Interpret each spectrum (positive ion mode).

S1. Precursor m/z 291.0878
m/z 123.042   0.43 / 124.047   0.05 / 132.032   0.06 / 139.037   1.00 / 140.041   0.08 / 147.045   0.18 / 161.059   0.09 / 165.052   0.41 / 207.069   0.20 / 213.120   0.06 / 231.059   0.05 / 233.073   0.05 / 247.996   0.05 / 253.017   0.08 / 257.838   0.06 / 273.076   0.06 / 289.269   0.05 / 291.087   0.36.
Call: C15H15O6+; most likely C15H14O6 as [M+H]+. No structure assigned. This scan alone may not settle the call. RT = 127 s.
Fragment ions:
- 123.042 C7H7O2+
- 139.037 C7H7O3+
- 147.045 C9H7O2+
- 161.059 C10H9O2+
- 165.052 C9H9O3+
- 273.076 C15H13O5+ loss of H2O
- 291.087 precursor
Chance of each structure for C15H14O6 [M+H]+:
- epicatechin, Oc1cc(O)c2c(c1)OC(c1ccc(O)c(O)c1)C(O)C2 (0.24)
- other (0.76)

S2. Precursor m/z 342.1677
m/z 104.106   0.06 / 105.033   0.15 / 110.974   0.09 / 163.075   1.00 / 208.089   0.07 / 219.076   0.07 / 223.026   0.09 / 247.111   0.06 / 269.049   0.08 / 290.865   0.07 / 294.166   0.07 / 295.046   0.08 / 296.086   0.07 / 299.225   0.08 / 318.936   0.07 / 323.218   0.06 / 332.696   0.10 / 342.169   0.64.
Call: Ion formula probably C20H24NO4+. This scan alone may not settle the call. RT = 122 s.
Fragment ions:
- 104.106 C5H14NO+
- 105.033 C7H5O+
- 163.075 C10H11O2+
- 247.111 C18H15O+ loss of C2H9NO3
- 342.169 precursor

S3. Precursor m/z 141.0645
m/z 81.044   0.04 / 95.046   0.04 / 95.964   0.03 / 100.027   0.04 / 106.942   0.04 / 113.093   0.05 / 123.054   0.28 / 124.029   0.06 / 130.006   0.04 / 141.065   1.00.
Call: Ranked ion formulas (unconfirmed): C6H9N2O2+ 0.75. If right, neutral C6H8N2O2, [M+H]+. Assuming C6H9N2O2+: assigned ions: 123.054 C6H7N2O+, 81.044 C4H5N2+. Neutral losses: H2O to 123.054, C2H4O2 to 81.044. RT = 16 s

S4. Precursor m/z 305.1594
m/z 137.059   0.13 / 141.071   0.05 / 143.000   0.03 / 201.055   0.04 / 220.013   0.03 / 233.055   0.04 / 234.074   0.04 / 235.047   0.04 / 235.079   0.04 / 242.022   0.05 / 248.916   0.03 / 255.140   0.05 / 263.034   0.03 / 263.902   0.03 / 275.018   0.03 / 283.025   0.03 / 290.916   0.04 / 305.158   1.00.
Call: Ion formula probably C12H26NaO7+. This ion alone may not settle the call. RT = 132 s

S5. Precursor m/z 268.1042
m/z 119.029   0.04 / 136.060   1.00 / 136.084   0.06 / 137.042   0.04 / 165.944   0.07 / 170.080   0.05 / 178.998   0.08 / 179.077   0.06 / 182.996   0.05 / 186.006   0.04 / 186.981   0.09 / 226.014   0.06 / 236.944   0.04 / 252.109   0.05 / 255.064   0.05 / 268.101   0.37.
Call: [M+H]+ of C10H13N5O4; probably Adenosine, Nc1ncnc2c1ncn2C1OC(CO)C(O)C1O or a near isomer. This scan alone may not settle the call. RT = 24 s.
Fragment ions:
- 170.080 C8H12NO3+ loss of C2H2N4O
- 179.077 C4H11N4O4+ loss of C6H3N
- 268.101 precursor
Chance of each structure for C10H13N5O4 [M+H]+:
- Adenosine, Nc1ncnc2c1ncn2C1OC(CO)C(O)C1O (0.44)
- other (0.56)

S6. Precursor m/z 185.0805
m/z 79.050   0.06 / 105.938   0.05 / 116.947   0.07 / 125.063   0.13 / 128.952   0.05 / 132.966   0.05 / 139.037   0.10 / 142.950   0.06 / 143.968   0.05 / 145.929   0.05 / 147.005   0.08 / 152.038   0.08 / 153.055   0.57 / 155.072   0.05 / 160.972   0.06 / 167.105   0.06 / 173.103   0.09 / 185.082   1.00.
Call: C9H13O4+; most likely C9H12O4 as [M+H]+. No structure assigned. RT = 134 s

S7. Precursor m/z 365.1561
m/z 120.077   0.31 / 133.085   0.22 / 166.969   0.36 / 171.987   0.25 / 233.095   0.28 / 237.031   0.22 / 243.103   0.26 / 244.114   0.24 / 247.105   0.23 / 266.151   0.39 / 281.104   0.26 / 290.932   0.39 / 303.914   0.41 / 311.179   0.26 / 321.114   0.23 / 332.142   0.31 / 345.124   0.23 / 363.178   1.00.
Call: Ion formula probably C14H30KO8+. This ion alone may not settle the call. RT = 139 s

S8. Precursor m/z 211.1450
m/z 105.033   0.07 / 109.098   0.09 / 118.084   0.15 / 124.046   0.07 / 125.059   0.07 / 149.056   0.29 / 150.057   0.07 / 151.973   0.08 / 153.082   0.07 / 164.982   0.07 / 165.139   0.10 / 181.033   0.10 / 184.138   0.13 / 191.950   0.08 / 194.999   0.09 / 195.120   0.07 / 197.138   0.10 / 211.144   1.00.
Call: Ion formula C11H19N2O2+; adduct and structure open. This scan alone may not settle the call. RT = 133 s

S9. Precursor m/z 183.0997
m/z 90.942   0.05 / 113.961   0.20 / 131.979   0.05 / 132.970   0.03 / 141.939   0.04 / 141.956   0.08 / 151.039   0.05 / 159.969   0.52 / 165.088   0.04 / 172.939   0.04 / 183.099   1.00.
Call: Reads as inorganic or metal-containing ion. RT = 87 s

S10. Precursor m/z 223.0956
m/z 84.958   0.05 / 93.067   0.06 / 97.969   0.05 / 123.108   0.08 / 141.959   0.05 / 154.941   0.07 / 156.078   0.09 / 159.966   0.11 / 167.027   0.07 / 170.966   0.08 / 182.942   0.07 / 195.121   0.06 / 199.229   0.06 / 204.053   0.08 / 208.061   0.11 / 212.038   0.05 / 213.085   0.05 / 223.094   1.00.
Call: Ion formula probably C10H16NaO4+. This scan alone may not settle the call. RT = 128 s

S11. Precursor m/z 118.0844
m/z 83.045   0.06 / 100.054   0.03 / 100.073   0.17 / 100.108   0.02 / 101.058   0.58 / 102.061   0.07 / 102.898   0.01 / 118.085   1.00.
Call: Neutral losses: NH3 to 101.058, H2O to 100.073. RT = 15 s

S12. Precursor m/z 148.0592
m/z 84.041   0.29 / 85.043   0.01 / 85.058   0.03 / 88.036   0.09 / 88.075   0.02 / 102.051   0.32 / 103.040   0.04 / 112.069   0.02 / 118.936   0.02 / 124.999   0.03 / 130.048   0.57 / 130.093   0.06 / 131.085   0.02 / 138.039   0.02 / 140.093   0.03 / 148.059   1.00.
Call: Ion formula C5H10NO4+; adduct and structure open. This scan alone may not settle the call. RT = 14 s

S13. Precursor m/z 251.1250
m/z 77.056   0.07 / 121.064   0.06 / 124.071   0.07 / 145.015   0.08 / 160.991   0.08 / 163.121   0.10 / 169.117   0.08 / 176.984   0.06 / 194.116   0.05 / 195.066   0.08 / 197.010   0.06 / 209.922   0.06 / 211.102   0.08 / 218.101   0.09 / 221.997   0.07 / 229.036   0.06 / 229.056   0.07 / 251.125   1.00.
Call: Ion formula probably C12H20NaO4+. This ion alone may not settle the call. RT = 143 s

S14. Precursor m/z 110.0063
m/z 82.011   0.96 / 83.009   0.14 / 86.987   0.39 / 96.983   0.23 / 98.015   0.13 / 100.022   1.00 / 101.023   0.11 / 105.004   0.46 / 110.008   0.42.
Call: Ion formula probably C5H4NS+. This ion alone may not settle the call. Much of the strong signal is not assigned to this ion. RT = 13 s

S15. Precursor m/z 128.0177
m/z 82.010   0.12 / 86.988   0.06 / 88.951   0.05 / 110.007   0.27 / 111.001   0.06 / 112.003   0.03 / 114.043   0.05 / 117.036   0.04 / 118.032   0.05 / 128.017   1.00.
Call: Neutral losses: H2O to 110.007. RT = 12 s

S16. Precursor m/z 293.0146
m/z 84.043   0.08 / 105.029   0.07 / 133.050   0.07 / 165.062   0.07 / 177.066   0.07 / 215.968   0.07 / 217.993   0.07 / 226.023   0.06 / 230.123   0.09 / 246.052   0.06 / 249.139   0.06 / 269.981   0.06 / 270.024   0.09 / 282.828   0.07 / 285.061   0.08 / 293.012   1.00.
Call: Ion formula C9H10N4NaO2S2+; adduct and structure open. This ion alone may not settle the call. RT = 146 s.
Fragment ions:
- 84.043 C4H6NO+
- 133.050 C6H5N4+
- 177.066 C9H9N2O2+
- 293.012 precursor

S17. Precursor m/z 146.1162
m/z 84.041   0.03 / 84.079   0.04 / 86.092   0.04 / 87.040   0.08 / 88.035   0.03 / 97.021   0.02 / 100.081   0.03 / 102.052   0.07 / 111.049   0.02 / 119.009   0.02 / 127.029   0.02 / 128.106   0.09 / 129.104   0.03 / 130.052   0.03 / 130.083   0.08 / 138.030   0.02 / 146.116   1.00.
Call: Ion formula C7H16NO2+; adduct and structure open. This scan alone may not settle the call. RT = 15 s

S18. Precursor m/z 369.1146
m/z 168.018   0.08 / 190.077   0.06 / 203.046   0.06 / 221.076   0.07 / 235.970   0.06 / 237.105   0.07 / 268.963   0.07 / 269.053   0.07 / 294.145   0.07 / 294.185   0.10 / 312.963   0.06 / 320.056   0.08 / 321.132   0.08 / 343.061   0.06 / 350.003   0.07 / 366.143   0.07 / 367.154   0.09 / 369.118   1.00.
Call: Ion formula C15H22NaO9+; adduct and structure open. This ion alone may not settle the call. RT = 134 s

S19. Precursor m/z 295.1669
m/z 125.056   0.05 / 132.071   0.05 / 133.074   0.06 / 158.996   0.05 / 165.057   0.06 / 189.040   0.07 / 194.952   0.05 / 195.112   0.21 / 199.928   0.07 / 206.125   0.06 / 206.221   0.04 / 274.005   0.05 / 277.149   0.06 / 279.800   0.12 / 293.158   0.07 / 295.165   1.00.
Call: Ion formula C15H23N2O4+; adduct and structure open. This scan alone may not settle the call. RT = 132 s

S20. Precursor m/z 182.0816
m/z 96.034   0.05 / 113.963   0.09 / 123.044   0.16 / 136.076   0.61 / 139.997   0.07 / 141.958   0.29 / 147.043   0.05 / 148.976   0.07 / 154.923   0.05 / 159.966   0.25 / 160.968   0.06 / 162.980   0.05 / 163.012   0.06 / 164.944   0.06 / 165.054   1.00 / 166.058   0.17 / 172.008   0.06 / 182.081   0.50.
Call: [M+H]+ of C9H11NO3, probably Tyrosine, NC(Cc1ccc(O)cc1)C(=O)O. This scan alone may not settle the call. RT = 21 s.
Fragment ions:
- 123.044 C7H7O2+ loss of C2H5NO
- 136.076 C8H10NO+ tyrosine immonium
- 147.043 C9H7O2+ loss of H2O + NH3
- 165.054 C9H9O3+ loss of NH3
- 182.081 precursor
Chance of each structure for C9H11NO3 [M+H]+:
- Tyrosine, NC(Cc1ccc(O)cc1)C(=O)O (0.77)
- other (0.23)

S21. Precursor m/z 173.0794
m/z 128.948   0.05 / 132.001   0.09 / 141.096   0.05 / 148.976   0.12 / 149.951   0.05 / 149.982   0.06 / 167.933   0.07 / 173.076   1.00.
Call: Ion formula probably C6H14NaO4+. This ion alone may not settle the call. RT = 30 s

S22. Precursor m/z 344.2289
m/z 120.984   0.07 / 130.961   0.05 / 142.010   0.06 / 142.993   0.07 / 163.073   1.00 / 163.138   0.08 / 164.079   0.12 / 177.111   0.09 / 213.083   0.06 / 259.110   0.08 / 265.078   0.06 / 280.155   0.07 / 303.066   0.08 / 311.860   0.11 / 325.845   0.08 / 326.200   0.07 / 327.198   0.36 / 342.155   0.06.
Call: Ion formula C14H34NO8+; adduct and structure open. This scan alone may not settle the call. Much of the strong signal is not assigned to this ion. RT = 139 s

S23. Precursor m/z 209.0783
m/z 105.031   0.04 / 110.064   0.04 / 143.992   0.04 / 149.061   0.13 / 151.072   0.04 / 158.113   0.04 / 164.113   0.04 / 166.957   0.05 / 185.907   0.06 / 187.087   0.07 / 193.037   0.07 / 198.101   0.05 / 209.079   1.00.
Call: Ion formula probably C11H13O4+. This scan alone may not settle the call. RT = 144 s

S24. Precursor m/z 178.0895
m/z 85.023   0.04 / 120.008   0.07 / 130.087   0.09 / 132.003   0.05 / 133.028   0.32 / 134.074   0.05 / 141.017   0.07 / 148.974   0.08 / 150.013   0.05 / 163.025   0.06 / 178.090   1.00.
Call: Neutral losses: CH4S to 130.087. Small ions: 130.087 C6H12NO2+. RT = 23 s

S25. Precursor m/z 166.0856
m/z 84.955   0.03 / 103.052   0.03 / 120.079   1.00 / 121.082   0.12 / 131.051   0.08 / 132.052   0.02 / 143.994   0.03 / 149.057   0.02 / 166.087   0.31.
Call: [M+H]+ of C9H11NO2, probably Phenylalanine, NC(Cc1ccccc1)C(=O)O. This scan alone may not settle the call. RT = 38 s.
Fragment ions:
- 120.079 C8H10N+ phenylalanine immonium
- 166.087 precursor
Chance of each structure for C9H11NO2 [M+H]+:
- Phenylalanine, NC(Cc1ccccc1)C(=O)O (0.75)
- other (0.25)

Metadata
Sample origin: Homo sapiens
MS platform: maXis
Run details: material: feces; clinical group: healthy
Dataset: DrugMetabolism
MassIVE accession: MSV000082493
